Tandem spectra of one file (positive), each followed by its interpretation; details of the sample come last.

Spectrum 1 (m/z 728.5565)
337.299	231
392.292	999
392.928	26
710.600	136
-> Probably PE 36:1, C41H80NO8P, as [M+H-H2O]+. (p = 0.81). Eluted at 22.1 min.
Peak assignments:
  392.292 C20H43NO4P+

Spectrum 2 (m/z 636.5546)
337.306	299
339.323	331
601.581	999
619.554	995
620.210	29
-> Reads as inorganic or metal-containing ion. (p = 0.80). Eluted at 22.5 min.

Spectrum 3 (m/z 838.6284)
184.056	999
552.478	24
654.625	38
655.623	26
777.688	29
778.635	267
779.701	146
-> Best ion formula, uncertain: C48H89NO8P+. A better scan would help confirm this. Eluted at 22.2 min.

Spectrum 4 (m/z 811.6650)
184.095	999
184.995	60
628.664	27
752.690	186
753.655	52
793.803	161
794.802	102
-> The ion is C47H92N2O6P+. A better scan would help confirm this. Eluted at 22.2 min.

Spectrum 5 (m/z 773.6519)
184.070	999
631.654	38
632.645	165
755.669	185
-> The ion is C44H90N2O6P+. Eluted at 22.5 min.

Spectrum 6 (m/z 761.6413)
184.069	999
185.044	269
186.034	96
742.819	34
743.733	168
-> Best ion formula, uncertain: C43H88N2O6P+. The selected precursor is its M+2 isotope peak. Eluted at 22.2 min.

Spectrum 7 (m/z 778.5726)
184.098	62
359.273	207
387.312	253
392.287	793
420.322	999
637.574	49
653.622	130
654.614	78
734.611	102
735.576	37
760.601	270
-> Best ion formula, uncertain: C45H81NO7P+. (p = 0.79). Eluted at 22.4 min.
Peak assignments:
  654.614 C44H80NO2+
  420.322 C22H47NO4P+
  387.312 C25H41NO2+•
  359.273 C27H35+

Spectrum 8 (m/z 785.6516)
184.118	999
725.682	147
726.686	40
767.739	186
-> Best ion formula, uncertain: C45H90N2O6P+. Much of the strong signal is not assigned to this ion. Eluted at 22.5 min.

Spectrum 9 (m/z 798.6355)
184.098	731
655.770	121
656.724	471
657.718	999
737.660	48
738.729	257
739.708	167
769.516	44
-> Best ion formula, uncertain: C46H89NO7P+. A better scan would help confirm this. Much of the strong signal is not assigned to this ion. Eluted at 22.5 min.

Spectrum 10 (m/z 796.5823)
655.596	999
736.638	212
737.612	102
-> Best ion formula, uncertain: C45H83NO8P+. (p = 0.70). Eluted at 22.6 min.

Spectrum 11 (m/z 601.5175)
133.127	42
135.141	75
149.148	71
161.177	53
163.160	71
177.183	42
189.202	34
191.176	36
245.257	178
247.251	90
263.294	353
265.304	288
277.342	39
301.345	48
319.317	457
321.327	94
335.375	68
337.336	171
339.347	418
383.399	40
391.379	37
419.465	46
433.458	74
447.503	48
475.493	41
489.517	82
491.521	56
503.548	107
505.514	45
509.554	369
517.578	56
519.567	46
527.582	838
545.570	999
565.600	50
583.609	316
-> Best ion formula, uncertain: C39H69O4+. A better scan would help confirm this. Much of the strong signal is not assigned to this ion. Eluted at 22.5 min.

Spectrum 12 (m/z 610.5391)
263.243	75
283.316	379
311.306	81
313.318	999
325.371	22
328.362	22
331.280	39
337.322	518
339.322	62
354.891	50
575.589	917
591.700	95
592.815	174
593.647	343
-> The ion is C37H72NO5+. A better scan would help confirm this. Much of the strong signal is not assigned to this ion. Eluted at 22.5 min.

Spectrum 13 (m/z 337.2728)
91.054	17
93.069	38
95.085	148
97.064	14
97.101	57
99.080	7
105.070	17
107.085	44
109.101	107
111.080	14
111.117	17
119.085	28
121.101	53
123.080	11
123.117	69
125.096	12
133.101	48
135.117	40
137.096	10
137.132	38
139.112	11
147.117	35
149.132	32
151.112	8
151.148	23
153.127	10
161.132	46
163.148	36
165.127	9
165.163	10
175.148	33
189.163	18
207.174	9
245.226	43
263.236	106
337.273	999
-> Tentatively the lipid MG 18:2 (C21H38O4, [M+H-H2O]+). (p = 0.65). Eluted at 22.6 min.
Peak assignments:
  337.273 precursor
  263.236 C18H31O+
  245.226 C18H29+
  207.174 C14H23O+
  189.163 C14H21+
  175.148 C13H19+
  165.163 C12H21+
  165.127 C11H17O+
  163.148 C12H19+
  161.132 C12H17+
  153.127 C10H17O+
  151.148 C11H19+
  151.112 C10H15O+
  149.132 C11H17+
  147.117 C11H15+
  139.112 C9H15O+
  137.132 C10H17+
  137.096 C9H13O+
  135.117 C10H15+
  133.101 C10H13+
  125.096 C8H13O+
  123.117 C9H15+
  123.080 C8H11O+
  121.101 C9H13+
  119.085 C9H11+
  111.117 C8H15+
  111.080 C7H11O+
  109.101 C8H13+
  107.085 C8H11+
  105.070 C8H9+
  99.080 C6H11O+
  97.101 C7H13+
  97.064 C6H9O+
  95.085 C7H11+
  93.069 C7H9+
  91.054 C7H7+

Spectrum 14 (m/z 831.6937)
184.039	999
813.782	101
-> Best ion formula, uncertain: C47H96N2O7P+. This ion alone may not settle the call. (p = 0.83). Eluted at 22.6 min.
Peak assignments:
  184.039 C11H6NO2+

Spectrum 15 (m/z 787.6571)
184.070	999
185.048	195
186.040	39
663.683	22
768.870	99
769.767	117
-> Best ion formula, uncertain: C45H90N2O6P+. The selected precursor is its M+2 isotope peak. Eluted at 22.4 min.

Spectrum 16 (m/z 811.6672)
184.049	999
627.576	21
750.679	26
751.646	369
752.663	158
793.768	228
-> Ion C47H92N2O6P+, likely [M+H]+ of C47H91N2O6P; structure open. Class: Sphingolipids. A better scan would help confirm this. (p = 0.75). Eluted at 22.6 min.
Peak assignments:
  751.646 C45H88N2O4P+

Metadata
Organism or sample type: Homo sapiens
Acquired on: LTQ Velos ETD
Clinical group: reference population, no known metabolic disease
Material: blood plasma
Method: LC-MS/MS lipidomics positive mode
Project: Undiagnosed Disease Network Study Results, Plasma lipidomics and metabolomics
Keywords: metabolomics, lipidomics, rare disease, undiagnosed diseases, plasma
